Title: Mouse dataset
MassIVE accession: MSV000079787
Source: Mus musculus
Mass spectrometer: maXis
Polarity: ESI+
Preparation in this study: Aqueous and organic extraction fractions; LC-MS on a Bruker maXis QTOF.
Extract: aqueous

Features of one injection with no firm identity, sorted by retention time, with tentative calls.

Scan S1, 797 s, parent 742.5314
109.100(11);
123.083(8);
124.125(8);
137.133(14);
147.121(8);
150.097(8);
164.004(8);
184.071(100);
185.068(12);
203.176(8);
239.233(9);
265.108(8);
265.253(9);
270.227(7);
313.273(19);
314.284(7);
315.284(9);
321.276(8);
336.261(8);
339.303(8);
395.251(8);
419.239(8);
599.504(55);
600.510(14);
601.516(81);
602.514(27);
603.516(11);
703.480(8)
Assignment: Best ion formula, uncertain: C41H77NO8P+. Likely class: Glycerophospholipids. (p = 0.76).
Annotated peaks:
  185.068 C8H11NO4+•
  265.253 C18H33O+
  313.273 C19H37O3+
  314.284 C22H36N+
  339.303 C25H39+
  599.504 C39H67O4+
  601.516 C39H69O4+
  602.514 C38H68NO4+

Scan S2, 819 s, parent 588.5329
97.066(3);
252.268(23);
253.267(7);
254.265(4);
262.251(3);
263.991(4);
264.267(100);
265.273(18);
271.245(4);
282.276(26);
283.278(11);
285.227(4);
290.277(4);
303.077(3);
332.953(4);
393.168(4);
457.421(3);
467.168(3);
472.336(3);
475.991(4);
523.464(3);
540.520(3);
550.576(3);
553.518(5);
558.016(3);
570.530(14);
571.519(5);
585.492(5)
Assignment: Probably Cer 38:4;O2, C38H69NO3, as [M+H]+. (p = 0.82).
Annotated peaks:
  252.268 C17H34N+
  264.267 C18H34N+

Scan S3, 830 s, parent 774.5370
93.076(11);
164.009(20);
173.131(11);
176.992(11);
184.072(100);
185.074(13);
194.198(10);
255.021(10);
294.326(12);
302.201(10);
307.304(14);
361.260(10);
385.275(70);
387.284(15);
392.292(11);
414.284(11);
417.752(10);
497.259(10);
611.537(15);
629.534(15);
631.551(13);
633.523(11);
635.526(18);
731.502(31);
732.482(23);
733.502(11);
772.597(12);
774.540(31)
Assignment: Best ion formula, uncertain: C45H77NO7P+. Likely class: Glycerophospholipids. A better scan would help confirm this. (p = 0.72).
Annotated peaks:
  173.131 C13H17+
  184.072 C5H15NO4P+
  611.537 C41H71O3+
  633.523 C43H69O3+
  731.502 C43H72O7P+ (C2H5N lost)
  733.502 C42H72NO7P+•
  774.540 precursor

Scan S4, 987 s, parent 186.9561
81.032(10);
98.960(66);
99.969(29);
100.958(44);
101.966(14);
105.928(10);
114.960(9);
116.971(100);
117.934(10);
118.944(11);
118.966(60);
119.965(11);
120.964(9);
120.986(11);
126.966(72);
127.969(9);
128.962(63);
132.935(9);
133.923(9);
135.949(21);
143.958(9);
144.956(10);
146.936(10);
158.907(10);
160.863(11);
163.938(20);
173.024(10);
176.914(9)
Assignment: Reads as inorganic or metal-containing ion. (p = 0.65)
